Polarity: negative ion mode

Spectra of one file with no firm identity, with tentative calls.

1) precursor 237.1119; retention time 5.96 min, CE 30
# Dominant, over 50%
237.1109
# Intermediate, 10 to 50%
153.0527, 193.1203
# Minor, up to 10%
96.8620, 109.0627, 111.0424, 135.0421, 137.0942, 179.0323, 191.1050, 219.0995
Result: Tentative composition C13H17O4-. A better scan would help confirm this.

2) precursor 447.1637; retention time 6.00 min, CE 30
# Dominant, over 50%
195.0625, 239.0905 [C12H15O5-]
Result: C23H27O9-; most likely C23H28O9 as [M-H]-. No structure assigned. Confidence 0.82.

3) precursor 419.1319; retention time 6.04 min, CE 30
# Dominant, over 50%
211.0580 [C10H11O5-]
# Intermediate, 10 to 50%
72.2566, 96.8565, 96.8632
Result: Tentative composition C21H23O9-. Confidence 0.55.

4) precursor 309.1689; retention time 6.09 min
# Dominant, over 50%
253.1061 [C13H17O5- loss of C4H8]
# Intermediate, 10 to 50%
254.1093, 309.1689 [C17H25O5- (precursor)]
# Minor, up to 10%
255.1107
Result: Tentative composition C17H25O5-. Confidence 0.83.

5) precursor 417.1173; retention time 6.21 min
# Dominant, over 50%
389.1229 [C20H21O8- loss of CO], 417.1176 [C21H21O9- (precursor)]
# Intermediate, 10 to 50%
209.0430 [C10H9O5-], 390.1253
# Minor, up to 10%
210.0462, 391.1278
Result: Tentative composition C21H21O9-. Confidence 0.55.

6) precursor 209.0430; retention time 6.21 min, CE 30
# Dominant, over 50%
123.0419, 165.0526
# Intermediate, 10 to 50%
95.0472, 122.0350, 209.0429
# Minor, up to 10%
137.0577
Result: Neutral losses: CO2 to 165.0526, C3H2O3 to 123.0419.

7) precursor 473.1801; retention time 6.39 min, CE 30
# Dominant, over 50%
193.0835, 237.0743 [C12H13O5-]
Result: Tentative composition C25H29O9-. Class: Benzene and substituted derivatives. Confidence 0.72.
Chance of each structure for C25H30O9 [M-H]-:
  0.35 Robustaol A, COc1c(C)c(O)c(Cc2c(O)c(C=O)c(O)c(C(=O)CC(C)C)c2O)c(O)c1C(=O)C(C)C
  0.65 none of these

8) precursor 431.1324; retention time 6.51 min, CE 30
# Dominant, over 50%
139.0372, 195.0632 [C10H11O4-], 223.0591 [C11H11O5-]
Result: C22H23O9-; most likely C22H24O9 as [M-H]-. No structure assigned. Confidence 0.71.
